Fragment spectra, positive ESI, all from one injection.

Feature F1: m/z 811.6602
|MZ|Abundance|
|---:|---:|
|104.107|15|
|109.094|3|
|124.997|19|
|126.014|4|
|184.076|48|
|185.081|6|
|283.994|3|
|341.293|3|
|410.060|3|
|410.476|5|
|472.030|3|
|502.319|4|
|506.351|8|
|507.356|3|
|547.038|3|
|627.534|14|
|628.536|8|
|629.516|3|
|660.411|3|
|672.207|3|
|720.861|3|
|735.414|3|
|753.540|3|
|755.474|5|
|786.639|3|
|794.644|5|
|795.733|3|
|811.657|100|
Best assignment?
Likely the lipid SM 42:3;O2 (C47H91N2O6P, [M+H]+). (p = 0.71). Elutes at 20.2 min.
Assigned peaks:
  104.107: C5H14NO+
  124.997: C4HN2O3+
  184.076: C12H10NO+
  794.644: C47H89NO6P+ (loss of NH3)
  811.657: precursor

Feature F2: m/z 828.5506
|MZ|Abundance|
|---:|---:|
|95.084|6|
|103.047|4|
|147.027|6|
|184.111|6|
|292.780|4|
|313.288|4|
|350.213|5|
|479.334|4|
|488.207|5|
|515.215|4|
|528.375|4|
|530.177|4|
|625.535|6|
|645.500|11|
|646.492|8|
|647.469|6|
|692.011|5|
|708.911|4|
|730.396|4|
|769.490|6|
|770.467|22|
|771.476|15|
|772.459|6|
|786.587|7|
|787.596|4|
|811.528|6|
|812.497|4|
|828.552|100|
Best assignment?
Likely the lipid PC 38:6 (C46H80NO8P, [M+Na]+). This ion alone may not settle the call. (p = 0.86). Elutes at 20.4 min.
Assigned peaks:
  515.215: C26H37NaO7P+
  770.467: C42H70NNaO8P+ (loss of C4H10)
  811.528: C46H77NaO8P+ (loss of NH3)
  828.552: precursor

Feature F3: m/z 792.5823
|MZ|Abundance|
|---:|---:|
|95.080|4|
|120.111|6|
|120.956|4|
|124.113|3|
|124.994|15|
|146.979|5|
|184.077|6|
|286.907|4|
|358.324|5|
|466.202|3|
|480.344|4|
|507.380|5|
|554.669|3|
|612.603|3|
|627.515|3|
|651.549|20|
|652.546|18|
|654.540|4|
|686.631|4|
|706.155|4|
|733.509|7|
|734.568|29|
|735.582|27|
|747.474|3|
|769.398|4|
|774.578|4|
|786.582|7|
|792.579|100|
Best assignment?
Neutral losses: H2O to 774.578, C3H9N to 733.509. By mass alone: 124.113 C8H14N+, 120.111 C4H14N3O+. No formula scored well. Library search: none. Elutes at 20.7 min.

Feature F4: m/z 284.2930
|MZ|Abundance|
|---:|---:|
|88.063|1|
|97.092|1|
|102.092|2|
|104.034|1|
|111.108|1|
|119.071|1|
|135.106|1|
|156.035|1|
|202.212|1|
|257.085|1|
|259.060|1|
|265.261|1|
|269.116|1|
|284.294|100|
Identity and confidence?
Ion formula probably C18H38NO+. Elutes at 20.7 min.

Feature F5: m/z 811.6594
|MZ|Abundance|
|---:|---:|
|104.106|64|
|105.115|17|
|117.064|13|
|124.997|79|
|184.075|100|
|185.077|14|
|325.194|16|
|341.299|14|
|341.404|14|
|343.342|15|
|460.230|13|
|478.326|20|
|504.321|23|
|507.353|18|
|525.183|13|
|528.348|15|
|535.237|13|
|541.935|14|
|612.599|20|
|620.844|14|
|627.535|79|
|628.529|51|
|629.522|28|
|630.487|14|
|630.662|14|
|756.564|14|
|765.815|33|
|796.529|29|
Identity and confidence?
By mass alone: 117.064 C4H9N2O2+, 105.115 C3H13N4+, 104.106 C5H14NO+. No formula scored well. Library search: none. Elutes at 20.9 min.

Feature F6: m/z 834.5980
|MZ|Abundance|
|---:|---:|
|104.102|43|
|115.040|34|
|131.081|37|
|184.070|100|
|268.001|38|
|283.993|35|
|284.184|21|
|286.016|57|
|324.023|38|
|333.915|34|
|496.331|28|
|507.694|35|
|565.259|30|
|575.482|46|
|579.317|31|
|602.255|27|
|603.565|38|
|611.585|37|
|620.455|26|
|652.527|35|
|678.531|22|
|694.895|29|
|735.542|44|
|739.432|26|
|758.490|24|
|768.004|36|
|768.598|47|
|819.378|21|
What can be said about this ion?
Ion formula probably C48H85NO8P+. Elutes at 20.9 min.

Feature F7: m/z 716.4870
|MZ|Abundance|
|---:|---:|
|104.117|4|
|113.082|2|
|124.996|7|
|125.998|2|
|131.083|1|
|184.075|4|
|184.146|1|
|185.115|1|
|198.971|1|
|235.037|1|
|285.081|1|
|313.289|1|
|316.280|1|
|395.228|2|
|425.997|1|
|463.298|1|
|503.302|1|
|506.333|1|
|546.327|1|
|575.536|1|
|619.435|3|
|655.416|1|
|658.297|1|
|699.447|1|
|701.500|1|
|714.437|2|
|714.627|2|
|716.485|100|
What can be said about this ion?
By mass alone: 104.117 C4H14N3+. No formula scored well. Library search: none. Elutes at 21.0 min.

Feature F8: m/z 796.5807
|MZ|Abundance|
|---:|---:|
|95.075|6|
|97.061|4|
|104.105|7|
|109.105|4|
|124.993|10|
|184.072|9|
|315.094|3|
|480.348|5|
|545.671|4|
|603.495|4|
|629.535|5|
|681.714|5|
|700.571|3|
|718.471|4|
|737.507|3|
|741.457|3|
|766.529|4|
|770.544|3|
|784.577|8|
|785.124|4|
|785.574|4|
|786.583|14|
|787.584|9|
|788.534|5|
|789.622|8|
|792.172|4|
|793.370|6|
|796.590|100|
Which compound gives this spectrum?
Ion formula probably C45H83NO8P+. Elutes at 21.0 min.

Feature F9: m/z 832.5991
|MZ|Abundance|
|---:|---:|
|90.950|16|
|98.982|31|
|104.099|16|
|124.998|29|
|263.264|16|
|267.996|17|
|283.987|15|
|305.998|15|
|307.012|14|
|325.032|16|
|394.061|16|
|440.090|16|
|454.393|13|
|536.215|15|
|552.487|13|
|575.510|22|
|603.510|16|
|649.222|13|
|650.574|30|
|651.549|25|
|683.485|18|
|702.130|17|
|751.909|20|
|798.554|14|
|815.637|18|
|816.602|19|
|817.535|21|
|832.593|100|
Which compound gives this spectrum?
Ion formula probably C47H88KNO6P+. This ion alone may not settle the call. Elutes at 21.0 min.

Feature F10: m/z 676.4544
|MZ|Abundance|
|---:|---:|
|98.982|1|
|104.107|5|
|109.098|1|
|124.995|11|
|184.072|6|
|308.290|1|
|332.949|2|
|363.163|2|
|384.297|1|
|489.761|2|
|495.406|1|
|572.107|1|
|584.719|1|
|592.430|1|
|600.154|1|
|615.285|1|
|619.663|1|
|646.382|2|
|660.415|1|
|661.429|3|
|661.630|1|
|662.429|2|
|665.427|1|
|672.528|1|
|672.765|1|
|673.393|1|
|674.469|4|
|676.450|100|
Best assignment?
Ion formula probably C35H67NO9P+. Elutes at 21.2 min.

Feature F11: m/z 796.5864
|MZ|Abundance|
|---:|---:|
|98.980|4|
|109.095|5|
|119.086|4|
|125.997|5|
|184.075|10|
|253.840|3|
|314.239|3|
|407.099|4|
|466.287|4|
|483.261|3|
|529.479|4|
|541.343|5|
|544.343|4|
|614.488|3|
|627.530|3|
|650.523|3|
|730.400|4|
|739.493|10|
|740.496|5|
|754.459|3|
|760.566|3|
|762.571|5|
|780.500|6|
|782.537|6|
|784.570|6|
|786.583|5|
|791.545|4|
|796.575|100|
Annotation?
Ion formula probably C45H83NO8P+. A better scan would help confirm this. Elutes at 21.5 min.

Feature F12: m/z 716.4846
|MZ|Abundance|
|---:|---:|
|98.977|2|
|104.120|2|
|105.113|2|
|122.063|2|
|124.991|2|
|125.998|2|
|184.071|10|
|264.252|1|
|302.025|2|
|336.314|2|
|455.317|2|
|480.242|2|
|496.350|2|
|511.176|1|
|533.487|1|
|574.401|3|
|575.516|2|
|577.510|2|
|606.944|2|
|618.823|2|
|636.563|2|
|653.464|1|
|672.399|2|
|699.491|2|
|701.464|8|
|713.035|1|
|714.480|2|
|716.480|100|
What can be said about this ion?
Tentatively the lipid PS O-32:3 (C38H70NO9P, [M+H]+). Elutes at 21.5 min.

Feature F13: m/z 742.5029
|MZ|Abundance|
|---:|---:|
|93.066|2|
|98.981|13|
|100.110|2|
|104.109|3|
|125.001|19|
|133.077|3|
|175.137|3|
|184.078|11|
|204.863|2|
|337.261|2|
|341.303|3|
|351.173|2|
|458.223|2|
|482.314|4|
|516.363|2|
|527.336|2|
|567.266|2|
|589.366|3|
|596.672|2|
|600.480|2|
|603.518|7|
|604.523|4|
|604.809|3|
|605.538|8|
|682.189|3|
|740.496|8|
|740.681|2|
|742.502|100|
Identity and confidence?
Tentatively the lipid PC 32:4;O (C40H72NO9P, [M+H]+). Elutes at 21.6 min.

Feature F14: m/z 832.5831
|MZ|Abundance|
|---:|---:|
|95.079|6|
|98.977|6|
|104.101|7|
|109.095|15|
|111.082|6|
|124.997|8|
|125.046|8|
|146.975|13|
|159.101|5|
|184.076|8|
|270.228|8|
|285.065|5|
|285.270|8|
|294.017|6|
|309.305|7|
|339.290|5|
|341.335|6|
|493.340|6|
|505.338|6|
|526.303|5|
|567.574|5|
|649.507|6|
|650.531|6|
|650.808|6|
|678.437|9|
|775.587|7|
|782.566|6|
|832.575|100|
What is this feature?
Composition C46H84NNaO8P+; not identified further. This ion alone may not settle the call. Elutes at 21.6 min.

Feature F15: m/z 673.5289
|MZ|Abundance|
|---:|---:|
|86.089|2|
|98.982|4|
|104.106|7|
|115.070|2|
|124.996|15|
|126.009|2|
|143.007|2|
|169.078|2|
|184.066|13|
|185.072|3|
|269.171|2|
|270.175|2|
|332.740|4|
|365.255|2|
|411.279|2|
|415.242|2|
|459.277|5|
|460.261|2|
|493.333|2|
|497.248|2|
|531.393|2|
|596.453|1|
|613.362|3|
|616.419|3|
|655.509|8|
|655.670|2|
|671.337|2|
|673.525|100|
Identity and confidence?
Tentatively the lipid SM 32:2;O2 (C37H73N2O6P, [M+H]+). (p = 0.57). Elutes at 21.7 min.
Assigned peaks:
  104.106: C5H14NO+
  124.996: C4HN2O3+
  493.333: C24H50N2O6P+
  531.393: C28H56N2O5P+
  655.509: C37H72N2O5P+ (loss of H2O)
  673.525: precursor

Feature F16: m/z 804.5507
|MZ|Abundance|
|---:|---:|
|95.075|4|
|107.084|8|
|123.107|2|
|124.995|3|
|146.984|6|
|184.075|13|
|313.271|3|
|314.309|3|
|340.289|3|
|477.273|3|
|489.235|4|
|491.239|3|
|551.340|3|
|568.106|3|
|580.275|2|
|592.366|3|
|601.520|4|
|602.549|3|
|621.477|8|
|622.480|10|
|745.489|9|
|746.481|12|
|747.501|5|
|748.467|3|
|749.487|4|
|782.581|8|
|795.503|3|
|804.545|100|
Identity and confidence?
Likely the lipid PC 38:7 (C46H78NO8P, [M+H]+). (p = 0.74). Elutes at 21.8 min.
Assigned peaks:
  107.084: C8H11+
  146.984: C4H4O4P+
  313.271: C19H37O3+
  477.273: C27H42O5P+
  489.235: C27H38O6P+
  601.520: C39H69O4+
  602.549: C39H72NO3+
  747.501: C43H72O8P+ (loss of C3H7N)
  804.545: precursor

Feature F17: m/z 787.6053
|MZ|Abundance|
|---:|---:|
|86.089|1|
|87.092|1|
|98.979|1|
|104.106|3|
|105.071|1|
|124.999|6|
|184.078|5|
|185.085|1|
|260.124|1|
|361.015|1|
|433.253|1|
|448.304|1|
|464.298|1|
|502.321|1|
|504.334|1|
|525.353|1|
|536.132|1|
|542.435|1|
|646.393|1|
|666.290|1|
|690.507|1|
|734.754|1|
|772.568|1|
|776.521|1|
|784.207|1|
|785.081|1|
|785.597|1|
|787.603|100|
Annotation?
Ion formula probably C44H85NO8P+. What was isolated is the M+1 isotope of that ion. Elutes at 21.9 min.

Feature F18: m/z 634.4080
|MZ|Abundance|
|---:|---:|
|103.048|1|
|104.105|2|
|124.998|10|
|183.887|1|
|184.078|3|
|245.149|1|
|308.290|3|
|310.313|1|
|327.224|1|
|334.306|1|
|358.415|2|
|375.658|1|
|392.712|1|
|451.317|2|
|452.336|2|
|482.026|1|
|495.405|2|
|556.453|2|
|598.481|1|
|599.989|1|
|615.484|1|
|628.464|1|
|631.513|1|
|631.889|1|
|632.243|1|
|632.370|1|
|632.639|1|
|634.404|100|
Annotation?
Ion formula probably C32H61NO9P+. A better scan would help confirm this. Elutes at 21.9 min.

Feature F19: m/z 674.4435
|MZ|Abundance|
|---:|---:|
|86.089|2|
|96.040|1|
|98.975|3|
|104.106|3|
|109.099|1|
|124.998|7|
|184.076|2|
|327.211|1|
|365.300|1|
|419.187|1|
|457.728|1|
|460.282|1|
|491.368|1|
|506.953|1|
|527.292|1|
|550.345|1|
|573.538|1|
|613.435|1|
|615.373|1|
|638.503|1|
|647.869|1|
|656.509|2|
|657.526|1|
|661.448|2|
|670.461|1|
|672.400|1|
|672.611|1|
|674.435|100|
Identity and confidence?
Neutral losses: C3H9N to 615.373. By mass alone: 104.106 C5H14NO+. No formula scored well. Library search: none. Elutes at 21.9 min.

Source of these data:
Source: Homo sapiens
Acquired on: micrOTOF-Q II
Material: blood
Clinical group: COVID-19 (SARS-CoV-2), hospitalized
Method: reverse phase C18, ESI positive, micrOTOF-Q II
Extract: acetonitrile-methanol (1:1)
Project: Randomized clinical trial for the treatment of moderate to severe cases of the disease caused by the new coronavirus-2019 with chloroquine and placebo versus chloroquine and colchicine
